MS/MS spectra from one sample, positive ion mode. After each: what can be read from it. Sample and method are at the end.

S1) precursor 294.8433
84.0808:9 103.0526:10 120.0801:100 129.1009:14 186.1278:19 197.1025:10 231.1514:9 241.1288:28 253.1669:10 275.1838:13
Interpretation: Low-mass fragments fit 84.0808 C5H10N+. Formula: undetermined. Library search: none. Observed at 3.9 min.

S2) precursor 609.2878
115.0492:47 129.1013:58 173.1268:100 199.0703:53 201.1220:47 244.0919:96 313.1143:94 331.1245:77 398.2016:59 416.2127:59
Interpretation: Formula: undetermined. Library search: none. Observed at 3.9 min.

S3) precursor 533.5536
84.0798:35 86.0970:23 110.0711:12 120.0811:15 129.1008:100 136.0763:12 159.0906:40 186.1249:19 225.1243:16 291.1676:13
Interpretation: Low-mass fragments fit 86.0970 C5H12N+, 84.0798 C5H10N+. Formula: undetermined. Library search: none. Observed at 4.0 min.

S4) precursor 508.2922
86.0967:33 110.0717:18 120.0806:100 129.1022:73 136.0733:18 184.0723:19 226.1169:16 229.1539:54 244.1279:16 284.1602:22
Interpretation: Low-mass fragments fit 86.0967 C5H12N+. Formula: undetermined. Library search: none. Observed at 4.0 min.

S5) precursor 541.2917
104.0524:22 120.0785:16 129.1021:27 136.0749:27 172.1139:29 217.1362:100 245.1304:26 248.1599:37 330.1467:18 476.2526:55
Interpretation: Tentative formulas, best first: C27H45N2O7S+ (score 0.09, explains 100%). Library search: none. Observed at 4.0 min.

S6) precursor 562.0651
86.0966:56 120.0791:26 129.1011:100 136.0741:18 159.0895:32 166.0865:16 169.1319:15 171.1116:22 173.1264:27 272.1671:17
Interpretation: Low-mass fragments fit 86.0966 C5H12N+. Formula: undetermined. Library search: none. Observed at 3.9 min.

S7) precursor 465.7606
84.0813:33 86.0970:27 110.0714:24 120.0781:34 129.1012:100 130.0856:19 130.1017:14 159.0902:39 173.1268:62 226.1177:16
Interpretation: Low-mass fragments fit 86.0970 C5H12N+, 84.0813 C5H10N+. Formula: undetermined. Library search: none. Observed at 3.9 min.

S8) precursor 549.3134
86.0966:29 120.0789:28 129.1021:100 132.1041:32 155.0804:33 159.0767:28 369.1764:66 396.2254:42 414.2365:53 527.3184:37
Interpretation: Low-mass fragments fit 86.0966 C5H12N+. Formula: undetermined. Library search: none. Observed at 4.0 min.

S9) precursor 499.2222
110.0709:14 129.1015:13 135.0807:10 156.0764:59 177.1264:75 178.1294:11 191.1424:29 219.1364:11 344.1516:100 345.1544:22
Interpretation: Tentative formulas, best first: C18H35N4O12+ (score 0.14, explains 92%). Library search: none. Observed at 3.9 min.

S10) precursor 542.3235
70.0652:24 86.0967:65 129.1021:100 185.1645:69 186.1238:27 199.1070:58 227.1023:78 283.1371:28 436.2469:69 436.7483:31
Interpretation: Low-mass fragments fit 86.0967 C5H12N+, 70.0652 C4H8N+. Formula: undetermined. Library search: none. Observed at 3.8 min.

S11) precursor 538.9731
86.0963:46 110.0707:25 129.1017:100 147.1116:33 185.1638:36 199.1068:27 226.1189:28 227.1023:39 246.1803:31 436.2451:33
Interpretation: Low-mass fragments fit 86.0963 C5H12N+. Formula: undetermined. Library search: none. Observed at 3.8 min.

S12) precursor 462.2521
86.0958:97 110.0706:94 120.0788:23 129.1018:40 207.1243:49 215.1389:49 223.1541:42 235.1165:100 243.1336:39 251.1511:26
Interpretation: Low-mass fragments fit 86.0958 C5H12N+. Formula: undetermined. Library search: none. Observed at 4.0 min.

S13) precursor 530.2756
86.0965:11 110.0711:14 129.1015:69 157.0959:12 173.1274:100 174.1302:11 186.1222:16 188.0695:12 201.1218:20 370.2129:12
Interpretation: Low-mass fragments fit 86.0965 C5H12N+. Formula: undetermined. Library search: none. Observed at 3.8 min.

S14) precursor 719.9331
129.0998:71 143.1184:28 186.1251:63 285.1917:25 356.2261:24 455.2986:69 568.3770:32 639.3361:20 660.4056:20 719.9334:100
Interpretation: Low-mass fragments fit 143.1184 C7H15N2O+. Formula: undetermined. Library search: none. Observed at 3.9 min.

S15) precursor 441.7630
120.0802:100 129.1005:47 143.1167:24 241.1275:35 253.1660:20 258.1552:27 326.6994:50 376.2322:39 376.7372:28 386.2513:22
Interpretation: Formula: undetermined. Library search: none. Observed at 3.9 min.

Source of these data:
Source given for the study: food metagenome
Acquired on: maXis
Extract: ethanol-water (19:1)
Material: Mackerel_raw
Setting: solid material, frozen
Method: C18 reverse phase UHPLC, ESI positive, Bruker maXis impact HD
Title: GFOP - Food - Beverage - Data set 1
Keywords: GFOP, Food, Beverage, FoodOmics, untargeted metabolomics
